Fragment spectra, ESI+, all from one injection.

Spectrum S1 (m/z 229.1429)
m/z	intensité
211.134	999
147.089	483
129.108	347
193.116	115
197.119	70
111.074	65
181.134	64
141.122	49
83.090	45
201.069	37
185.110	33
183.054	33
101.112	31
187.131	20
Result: C12H21O4+; most likely C12H20O4 as [M+H]+. No structure assigned. This scan alone may not settle the call. Observed at 582 s.
Peak formulas, by exact mass: 197.119: C11H17O3+ (loss of CH4O) | 211.134: C12H19O3+ (loss of H2O)

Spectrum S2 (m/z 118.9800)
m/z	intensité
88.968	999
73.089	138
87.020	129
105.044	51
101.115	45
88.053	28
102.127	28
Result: Reads as inorganic or metal-containing ion. This scan alone may not settle the call. Observed at 582 s.

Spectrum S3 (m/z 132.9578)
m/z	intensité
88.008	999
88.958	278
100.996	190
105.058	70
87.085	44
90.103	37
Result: Reads as inorganic or metal-containing ion. This scan alone may not settle the call. Observed at 583 s.

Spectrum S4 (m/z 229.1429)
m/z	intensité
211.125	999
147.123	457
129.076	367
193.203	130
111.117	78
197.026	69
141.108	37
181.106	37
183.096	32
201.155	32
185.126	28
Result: The ion is C12H21O4+. This scan alone may not settle the call. Some main peaks are unassigned, so the spectrum may be mixed. Observed at 583 s.

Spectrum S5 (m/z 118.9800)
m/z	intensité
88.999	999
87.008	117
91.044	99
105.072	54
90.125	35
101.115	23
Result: Reads as inorganic or metal-containing ion. This scan alone may not settle the call. Observed at 583 s.

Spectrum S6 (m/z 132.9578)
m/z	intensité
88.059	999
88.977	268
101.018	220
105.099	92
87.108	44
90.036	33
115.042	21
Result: Reads as inorganic or metal-containing ion. This scan alone may not settle the call. Observed at 584 s.

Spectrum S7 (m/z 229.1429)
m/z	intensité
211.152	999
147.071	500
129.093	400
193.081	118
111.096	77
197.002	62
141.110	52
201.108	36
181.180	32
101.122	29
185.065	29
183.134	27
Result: Ion formula probably C12H21O4+. This scan alone may not settle the call. Some main peaks are unassigned, so the spectrum may be mixed. Observed at 584 s.

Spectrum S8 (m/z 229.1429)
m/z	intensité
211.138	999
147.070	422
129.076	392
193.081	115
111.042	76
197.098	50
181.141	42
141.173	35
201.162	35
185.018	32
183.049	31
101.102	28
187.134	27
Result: The ion is C12H21O4+. This scan alone may not settle the call. Some main peaks are unassigned, so the spectrum may be mixed. Observed at 585 s.

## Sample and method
Sample origin: Homo sapiens
Mass spectrometer: LTQ Orbitrap Velos (Thermo Scientific)
Study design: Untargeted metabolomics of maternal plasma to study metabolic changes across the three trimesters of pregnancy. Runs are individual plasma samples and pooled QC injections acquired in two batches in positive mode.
This injection: material: maternal plasma
Dataset: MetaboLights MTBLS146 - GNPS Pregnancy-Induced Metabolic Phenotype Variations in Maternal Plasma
Keywords: Homo sapiens
